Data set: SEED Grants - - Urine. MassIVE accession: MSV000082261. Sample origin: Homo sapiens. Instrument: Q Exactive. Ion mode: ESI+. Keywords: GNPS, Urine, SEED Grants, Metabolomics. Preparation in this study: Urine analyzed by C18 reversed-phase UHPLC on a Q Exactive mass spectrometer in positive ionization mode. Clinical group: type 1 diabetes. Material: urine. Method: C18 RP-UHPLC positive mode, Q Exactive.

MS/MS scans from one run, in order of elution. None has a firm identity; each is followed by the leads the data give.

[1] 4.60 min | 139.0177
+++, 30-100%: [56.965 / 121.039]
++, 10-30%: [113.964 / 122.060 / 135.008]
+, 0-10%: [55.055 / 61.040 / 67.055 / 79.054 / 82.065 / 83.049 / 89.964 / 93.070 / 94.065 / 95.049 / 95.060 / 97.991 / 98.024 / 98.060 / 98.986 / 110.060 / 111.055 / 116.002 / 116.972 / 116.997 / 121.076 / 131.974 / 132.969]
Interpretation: Probably not a sample metabolite as such: calcium adduct ion, CaC4H7N2O+. A better scan would help confirm this. (p = 0.90)

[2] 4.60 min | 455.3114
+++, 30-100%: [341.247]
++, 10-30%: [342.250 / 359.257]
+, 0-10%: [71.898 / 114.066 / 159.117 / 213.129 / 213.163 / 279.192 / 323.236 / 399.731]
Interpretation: Formula candidates: C24H43N2O6+ (score 0.47, explains 67%).

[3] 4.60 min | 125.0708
+++, 30-100%: [84.960 / 97.076 [C5H9N2+ (loss of CO)] / 108.044 [C6H6NO+ (loss of NH3)] / 125.071 [C6H9N2O+ (precursor)]]
++, 10-30%: [96.068]
+, 0-10%: [55.055 / 56.050 / 56.965 / 60.958 / 79.018 / 79.054 / 80.050 [C5H6N+ (loss of CH3NO)] / 81.014 / 81.033 [C5H5O+ (loss of CH4N2)] / 82.065 [C5H8N+ (loss of HNCO)] / 83.049 / 83.060 [C4H7N2+ (loss of C2H2O)] / 84.044 [C4H6NO+ (loss of C2H3N)] / 84.056 / 84.081 / 90.020 / 95.060 / 96.044 [C5H6NO+ (loss of CH3N)] / 97.028 / 98.060 [C5H8NO+ (loss of HCN)] / 102.970 / 107.060 [C6H7N2+ (loss of H2O)] / 120.980]
Interpretation: C6H9N2O+; most likely C6H8N2O as [M+H]+. No structure assigned. (p = 0.81)

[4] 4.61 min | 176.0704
+++, 30-100%: [130.065 [C9H8N+ (loss of CH2O2)]]
++, 10-30%: [135.008 / 176.070 [C10H10NO2+ (precursor)]]
+, 0-10%: [69.034 / 74.931 / 84.960 / 87.044 / 98.987 / 115.039 / 116.997 / 125.003 / 130.122 / 131.068 / 135.055 / 145.029 / 152.974 / 158.082 / 170.985]
Interpretation: [M+H]+ of C10H9NO2; best candidate, uncertain: Indole-3-acetic acid, O=C(O)Cc1c[nH]c2ccccc12. A better scan would help confirm this. (p = 0.53).
Structure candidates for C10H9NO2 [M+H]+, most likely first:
  Indole-3-acetic acid, O=C(O)Cc1c[nH]c2ccccc12, p=0.53
  not listed, p=0.47

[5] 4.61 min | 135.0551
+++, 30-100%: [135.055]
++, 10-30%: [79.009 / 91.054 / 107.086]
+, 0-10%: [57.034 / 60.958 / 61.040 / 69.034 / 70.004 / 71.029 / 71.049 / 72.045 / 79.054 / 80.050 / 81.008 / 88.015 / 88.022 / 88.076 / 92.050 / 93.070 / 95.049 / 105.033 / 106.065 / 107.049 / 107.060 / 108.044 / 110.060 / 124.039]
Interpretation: Tentative composition C7H7N2O+.

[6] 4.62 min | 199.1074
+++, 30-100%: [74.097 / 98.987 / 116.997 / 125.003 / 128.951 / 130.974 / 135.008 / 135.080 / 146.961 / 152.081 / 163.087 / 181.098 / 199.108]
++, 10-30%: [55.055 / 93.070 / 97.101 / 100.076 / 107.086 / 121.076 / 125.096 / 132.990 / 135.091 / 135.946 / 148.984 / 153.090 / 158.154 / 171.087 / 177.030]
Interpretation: Ion formula C9H15N2O3+; adduct and structure open. This ion alone may not settle the call. Much of the strong signal is not assigned to this ion.

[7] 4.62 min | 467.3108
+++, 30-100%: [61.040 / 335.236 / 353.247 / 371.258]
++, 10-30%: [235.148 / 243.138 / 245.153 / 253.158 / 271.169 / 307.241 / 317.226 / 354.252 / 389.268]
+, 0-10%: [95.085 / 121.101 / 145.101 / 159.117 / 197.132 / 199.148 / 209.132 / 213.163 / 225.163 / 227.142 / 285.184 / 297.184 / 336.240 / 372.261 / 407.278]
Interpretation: Formula candidates: C25H43N2O6+ (score 0.49, explains 88%).

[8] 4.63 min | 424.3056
+++, 30-100%: [353.247 [C24H33O2+ (loss of H9NO3)] / 371.258 [C24H35O3+ (loss of 2 H2O + NH3)]]
++, 10-30%: [243.137 / 245.154 / 271.168 / 307.242 [C23H31+ (loss of CH11NO5)] / 317.225 / 335.237 [C24H31O+ (loss of H11NO4)] / 354.252 / 389.269 [C24H37O4+ (loss of H2O + NH3)]]
+, 0-10%: [81.070 / 95.085 [C7H11+] / 109.101 / 121.101 / 123.116 / 145.101 / 147.117 / 197.132 [C15H17+] / 199.148 [C15H19+] / 209.133 / 213.163 [C16H21+] / 225.164 / 227.143 [C16H19O+ (loss of C8H23NO4)] / 231.174 [C16H23O+ (loss of C8H19NO4)] / 235.148 / 253.158 / 285.184 / 297.183]
Interpretation: [M+NH4]+ of C24H38O5, probably 3-alpha-7-beta-12-keto, CC(CCC(=O)O)C1CCC2C3C(O)CC4CC(O)CCC4(C)C3CC(=O)C12C. (p = 0.80).
Structure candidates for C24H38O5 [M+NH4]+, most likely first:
  3-alpha-7-beta-12-keto, CC(CCC(=O)O)C1CCC2C3C(O)CC4CC(O)CCC4(C)C3CC(=O)C12C, p=0.80
  not listed, p=0.20

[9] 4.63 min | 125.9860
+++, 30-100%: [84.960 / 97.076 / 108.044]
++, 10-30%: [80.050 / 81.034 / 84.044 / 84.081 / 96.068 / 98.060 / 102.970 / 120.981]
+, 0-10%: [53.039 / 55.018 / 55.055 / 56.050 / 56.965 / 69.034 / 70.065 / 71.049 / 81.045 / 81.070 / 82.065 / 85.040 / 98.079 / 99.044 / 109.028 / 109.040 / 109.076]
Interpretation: Unassigned.

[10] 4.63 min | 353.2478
+++, 30-100%: [103.039 / 197.153 [C12H21O2+ (loss of C12H12)] / 243.138 [C16H19O2+ (loss of C8H14)] / 335.238 [C24H31O+ (loss of H2O)] / 353.248 [C24H33O2+ (precursor)]]
++, 10-30%: [85.028 [C4H5O2+] / 95.086 [C7H11+] / 123.117 [C9H15+] / 147.065 / 189.054 / 198.157 / 225.163 [C17H21+ (loss of C7H12O2)] / 253.158 [C18H21O+ (loss of C6H12O)] / 271.170 [C18H23O2+ (loss of C6H10)] / 274.144 / 297.185 [C20H25O2+ (loss of C4H8)] / 307.242 [C23H31+ (loss of CH2O2)]]
+, 0-10%: [69.070 [C5H9+] / 81.070 [C6H9+] / 87.044 [C4H7O2+] / 99.044 [C5H7O2+] / 107.070 / 107.086 [C8H11+] / 109.101 [C8H13+] / 135.117 [C10H15+] / 235.148 [C18H19+ (loss of C6H14O2)] / 245.153 [C16H21O2+ (loss of C8H12)] / 317.227 [C24H29+ (loss of 2 H2O)]]
Interpretation: Tentative composition C24H33O2+. May be an in-source fragment. (p = 0.86)

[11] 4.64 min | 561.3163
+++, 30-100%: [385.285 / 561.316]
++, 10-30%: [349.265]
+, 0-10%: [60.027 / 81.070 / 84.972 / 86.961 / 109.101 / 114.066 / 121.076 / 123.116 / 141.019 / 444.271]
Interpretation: Losses from the precursor: C6H8O6 to 385.285. Fragments with one fitting formula: 141.019 C6H5O4+, 123.116 C9H15+, 121.076 C7H9N2+, 114.066 C4H8N3O+, 109.101 C8H13+, 81.070 C6H9+.

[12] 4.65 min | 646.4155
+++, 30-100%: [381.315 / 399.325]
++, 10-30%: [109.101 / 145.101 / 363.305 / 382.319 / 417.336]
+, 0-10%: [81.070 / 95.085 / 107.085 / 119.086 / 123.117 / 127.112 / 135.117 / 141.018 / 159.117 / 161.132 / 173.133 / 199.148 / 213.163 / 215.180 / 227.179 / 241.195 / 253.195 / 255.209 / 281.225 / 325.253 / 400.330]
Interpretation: C33H60NO11+; most likely C33H56O11 as [M+NH4]+. No structure assigned.

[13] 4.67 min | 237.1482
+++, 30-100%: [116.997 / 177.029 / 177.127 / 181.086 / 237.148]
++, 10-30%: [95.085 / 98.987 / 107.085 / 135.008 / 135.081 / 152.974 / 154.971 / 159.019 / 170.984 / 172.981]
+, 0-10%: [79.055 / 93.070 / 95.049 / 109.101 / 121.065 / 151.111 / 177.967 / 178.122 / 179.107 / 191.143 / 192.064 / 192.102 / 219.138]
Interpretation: Tentative composition C14H21O3+. Much of the strong signal is not assigned to this ion.

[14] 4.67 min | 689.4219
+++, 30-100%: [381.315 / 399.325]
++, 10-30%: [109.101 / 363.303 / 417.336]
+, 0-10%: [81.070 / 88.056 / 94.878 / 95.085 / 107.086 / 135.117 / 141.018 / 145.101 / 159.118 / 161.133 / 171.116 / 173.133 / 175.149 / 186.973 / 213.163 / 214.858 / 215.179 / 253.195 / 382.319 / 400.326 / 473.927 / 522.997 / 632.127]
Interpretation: Formula candidates: C37H62NaO10+ (score 0.17, explains 80%). Fragments with one fitting formula: 145.101 C11H13+, 109.101 C8H13+, 95.085 C7H11+, 81.070 C6H9+.

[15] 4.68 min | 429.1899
+++, 30-100%: [133.065 [C9H9O+] / 199.064 / 217.075]
++, 10-30%: [365.090]
+, 0-10%: [67.055 [C5H7+] / 72.081 / 76.951 / 81.070 [C6H9+] / 92.103 / 95.085 [C7H11+] / 114.066 / 123.117 [C9H15+] / 237.112 [C13H17O4+ (loss of C11H12O3)] / 259.013]
Interpretation: Tentative composition C24H29O7+. (p = 0.66)

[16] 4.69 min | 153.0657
+++, 30-100%: [153.066 [C7H9N2O2+ (precursor)]]
+, 0-10%: [56.965 / 61.040 / 68.008 / 69.034 [C4H5O+ (loss of C3H4N2O)] / 71.050 [C4H7O+ (loss of C3H2N2O)] / 77.013 [C4HN2+ (loss of C3H8O2)] / 80.049 [C5H6N+ (loss of C2H3NO2)] / 82.065 [C5H8N+ (loss of C2HNO2)] / 84.044 [C4H6NO+ (loss of C3H3NO)] / 86.018 / 88.023 / 89.023 / 92.049 [C6H6N+ (loss of CH3NO2)] / 93.070 / 100.029 / 107.016 / 107.049 / 107.085 / 108.044 [C6H6NO+ (loss of CH3NO)] / 109.076 [C6H9N2+ (loss of CO2)] / 110.060 [C6H8NO+ (loss of HNCO)] / 122.024 [C6H4NO2+ (loss of CH5N)] / 126.055 [C6H8NO2+ (loss of HCN)] / 135.055 [C7H7N2O+ (loss of H2O)] / 136.039 [C7H6NO2+ (loss of NH3)] / 136.076]
Interpretation: [M+H]+ of C7H8N2O2, probably N1-Methyl-2-pyridone-5-carboxamide, Cn1cc(C(N)=O)ccc1=O. (p = 0.86).
Structure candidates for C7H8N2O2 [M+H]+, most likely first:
  N1-Methyl-2-pyridone-5-carboxamide, Cn1cc(C(N)=O)ccc1=O, p=0.86
  not listed, p=0.14

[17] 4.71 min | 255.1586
+++, 30-100%: [195.138 [C12H19O2+ (loss of C2H4O2)]]
++, 10-30%: [109.101 [C8H13+ (loss of C6H10O4)] / 139.075 [C8H11O2+ (loss of C6H12O2)] / 149.132 [C11H17+ (loss of C3H6O4)] / 151.148 [C11H19+ (loss of C3H4O4)]]
+, 0-10%: [57.070 [C4H9+ (loss of C10H14O4)] / 95.085 [C7H11+ (loss of C7H12O4)] / 98.986 / 107.085 / 111.080 / 116.997 / 125.096 [C8H13O+ (loss of C6H10O3)] / 135.008 / 135.080 [C9H11O+ (loss of C5H12O3)] / 137.096 [C9H13O+ (loss of C5H10O3)] / 151.112 / 152.974 / 153.091 / 159.019 / 167.143 [C11H19O+ (loss of C3H4O3)] / 170.984 / 175.148 / 177.029 / 191.143 [C13H19O+ (loss of CH2O2 + H2O)] / 193.159 / 194.995 / 196.141 / 255.158 [C14H23O4+ (precursor)]]
Interpretation: C14H23O4+; most likely C14H22O4 as [M+H]+. No structure assigned. (p = 0.90)

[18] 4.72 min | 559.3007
+++, 30-100%: [365.258 [C24H33N2O+ (loss of C6H10O7)] / 383.271 [C24H35N2O2+ (loss of C6H8O6)]]
++, 10-30%: [135.092 [C8H11N2+] / 347.249 [C24H31N2+]]
+, 0-10%: [51.930 / 61.040 / 81.071 / 85.029 / 105.070 / 121.077 / 122.084 / 135.116 / 141.018 / 159.117 / 187.123 / 348.253 / 366.261 / 384.275 / 559.301 [C30H43N2O8+ (precursor)]]
Interpretation: Tentative composition C30H43N2O8+. (p = 0.68)

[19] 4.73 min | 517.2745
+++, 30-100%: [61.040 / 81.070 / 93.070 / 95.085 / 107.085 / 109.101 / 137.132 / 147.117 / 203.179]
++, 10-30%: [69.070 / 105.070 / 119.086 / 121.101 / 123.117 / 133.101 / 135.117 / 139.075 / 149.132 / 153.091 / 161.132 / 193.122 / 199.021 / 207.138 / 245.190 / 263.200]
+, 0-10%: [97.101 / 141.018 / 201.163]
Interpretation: Formula candidates: C24H41N2O10+ (score 0.48, explains 96%). Fragments with one fitting formula: 161.132 C12H17+, 149.132 C11H17+, 147.117 C11H15+, 137.132 C10H17+, 135.117 C10H15+, 133.101 C10H13+, 123.117 C9H15+, 121.101 C9H13+, 119.086 C9H11+, 109.101 C8H13+, 107.085 C8H11+, 105.070 C8H9+, 97.101 C7H13+, 95.085 C7H11+, 93.070 C7H9+, 81.070 C6H9+, 69.070 C5H9+.
